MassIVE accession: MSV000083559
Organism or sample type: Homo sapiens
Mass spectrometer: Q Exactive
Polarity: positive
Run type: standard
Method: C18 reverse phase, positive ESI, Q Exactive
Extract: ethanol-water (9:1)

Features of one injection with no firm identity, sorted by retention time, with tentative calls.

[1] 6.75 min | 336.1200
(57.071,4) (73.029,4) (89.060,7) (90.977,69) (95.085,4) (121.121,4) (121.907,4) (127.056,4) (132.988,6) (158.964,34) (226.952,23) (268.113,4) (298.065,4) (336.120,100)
Composition C18H19NNaO4+; not identified further. Another ion of the same compound would help confirm this.

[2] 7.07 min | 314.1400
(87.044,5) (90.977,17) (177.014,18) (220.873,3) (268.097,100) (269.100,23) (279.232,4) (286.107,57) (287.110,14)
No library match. Ranked ion formulas (unconfirmed): C18H20NO4+ 0.62. Top candidate: [M+H]+ of C18H19NO4. Under C18H20NO4+: fragments: 286.107 C16H16NO4+, 268.097 C16H14NO3+, 87.044 C4H7O2+.

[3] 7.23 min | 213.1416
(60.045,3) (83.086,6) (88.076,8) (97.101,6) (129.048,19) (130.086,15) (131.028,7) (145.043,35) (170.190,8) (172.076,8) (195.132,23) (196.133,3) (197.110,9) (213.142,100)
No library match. No formula scored well. Losses from the precursor: H2O to 195.132. By mass alone: 97.101 C7H13+, 83.086 C6H11+.

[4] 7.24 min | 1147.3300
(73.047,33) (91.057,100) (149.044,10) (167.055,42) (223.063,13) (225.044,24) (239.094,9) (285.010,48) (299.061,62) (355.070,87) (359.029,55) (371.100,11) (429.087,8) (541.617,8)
Reads as siloxane background ion.

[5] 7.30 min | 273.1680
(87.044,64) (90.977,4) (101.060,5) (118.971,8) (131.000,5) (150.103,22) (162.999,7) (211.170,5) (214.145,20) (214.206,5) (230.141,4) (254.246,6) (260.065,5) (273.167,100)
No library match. No formula scored well. By mass alone: 87.044 C4H7O2+.

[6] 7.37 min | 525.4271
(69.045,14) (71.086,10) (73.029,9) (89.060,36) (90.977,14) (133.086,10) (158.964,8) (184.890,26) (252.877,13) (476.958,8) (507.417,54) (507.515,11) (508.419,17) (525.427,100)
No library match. No formula scored well. Losses from the precursor: H2O to 507.417. By mass alone: 89.060 C4H9O2+, 73.029 C3H5O2+, 71.086 C5H11+, 69.045 C3H5N2+. Possible markers: 89.060 (polyethylene glycol unit).

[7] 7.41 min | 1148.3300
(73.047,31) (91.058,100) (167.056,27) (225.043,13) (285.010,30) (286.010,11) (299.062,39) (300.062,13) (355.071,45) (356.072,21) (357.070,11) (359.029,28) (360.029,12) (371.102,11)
Reads as siloxane background ion.

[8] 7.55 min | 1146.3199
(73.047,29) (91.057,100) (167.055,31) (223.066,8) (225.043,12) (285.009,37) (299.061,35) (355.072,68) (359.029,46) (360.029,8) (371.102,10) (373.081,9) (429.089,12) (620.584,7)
Reads as siloxane background ion.

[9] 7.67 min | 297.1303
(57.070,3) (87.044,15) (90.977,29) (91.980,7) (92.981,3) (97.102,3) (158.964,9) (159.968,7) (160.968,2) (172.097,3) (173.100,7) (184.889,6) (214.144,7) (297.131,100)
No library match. No formula scored well. By mass alone: 97.102 C7H13+, 87.044 C4H7O2+, 57.070 C4H9+.

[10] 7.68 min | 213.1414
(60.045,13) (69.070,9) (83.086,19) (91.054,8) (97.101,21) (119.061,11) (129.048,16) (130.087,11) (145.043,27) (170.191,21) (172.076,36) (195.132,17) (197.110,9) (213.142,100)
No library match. No formula scored well. Losses from the precursor: H2O to 195.132. By mass alone: 97.101 C7H13+, 83.086 C6H11+, 69.070 C5H9+.

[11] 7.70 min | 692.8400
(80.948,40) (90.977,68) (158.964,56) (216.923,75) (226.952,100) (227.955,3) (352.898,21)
Reads as inorganic or metal-containing ion.

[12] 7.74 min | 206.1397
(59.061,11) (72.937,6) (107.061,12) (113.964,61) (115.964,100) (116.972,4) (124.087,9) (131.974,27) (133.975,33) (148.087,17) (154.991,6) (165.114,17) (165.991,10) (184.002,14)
Tentative composition C10H16N5+. Another ion of the same compound would help confirm this. Some main peaks are unassigned, so the spectrum may be mixed.

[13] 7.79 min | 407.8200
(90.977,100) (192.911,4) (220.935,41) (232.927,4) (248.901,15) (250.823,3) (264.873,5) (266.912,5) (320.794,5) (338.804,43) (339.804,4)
Reads as inorganic or metal-containing ion.

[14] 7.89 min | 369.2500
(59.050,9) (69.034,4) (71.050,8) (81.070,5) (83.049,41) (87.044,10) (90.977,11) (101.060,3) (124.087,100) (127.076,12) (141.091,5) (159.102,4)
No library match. Ranked ion formulas (unconfirmed): C18H33N4O4+ 0.20. By mass alone: 87.044 C4H7O2+, 81.070 C6H9+, 71.050 C4H7O+, 59.050 C3H7O+.

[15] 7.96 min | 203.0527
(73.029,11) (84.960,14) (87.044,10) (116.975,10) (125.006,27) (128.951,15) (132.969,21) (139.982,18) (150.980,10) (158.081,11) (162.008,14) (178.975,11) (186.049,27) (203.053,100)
Tentatively Diphenylsulfoxide, [O-][S+](c1ccccc1)c1ccccc1 or a related isomer (C12H10OS, [M+H]+).

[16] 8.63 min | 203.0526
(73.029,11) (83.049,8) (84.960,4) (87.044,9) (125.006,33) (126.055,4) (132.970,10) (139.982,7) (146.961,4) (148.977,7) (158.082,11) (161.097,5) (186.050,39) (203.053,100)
Likely Diphenylsulfoxide, [O-][S+](c1ccccc1)c1ccccc1 or a close isomer (C12H10OS, [M+H]+).
Chance of each structure for C12H10OS [M+H]+: 0.49 Diphenylsulfoxide, [O-][S+](c1ccccc1)c1ccccc1; 0.51 something else
Peak assignments: 83.049: C5H7O+; 125.006: C6H5OS+ loss of C6H6; 186.050: C12H10S+•; 203.053: C12H11OS+ (precursor)

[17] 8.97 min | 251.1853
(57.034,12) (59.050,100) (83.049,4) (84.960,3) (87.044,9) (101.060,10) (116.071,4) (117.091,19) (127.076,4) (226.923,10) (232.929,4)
[M+H]+ of C12H26O5; best candidate, uncertain: Tetrapropylene glycol, CC(O)COC(C)COC(C)COC(C)CO. Likely class: Organooxygen compounds.
Chance of each structure for C12H26O5 [M+H]+: 0.59 Tetrapropylene glycol, CC(O)COC(C)COC(C)COC(C)CO; 0.05 CC(O)COC(C)COCC(C)OCC(C)O; 0.36 something else
Peak assignments: 57.034: C3H5O+; 59.050: C3H7O+; 87.044: C4H7O2+; 101.060: C5H9O2+; 117.091: C6H13O2+
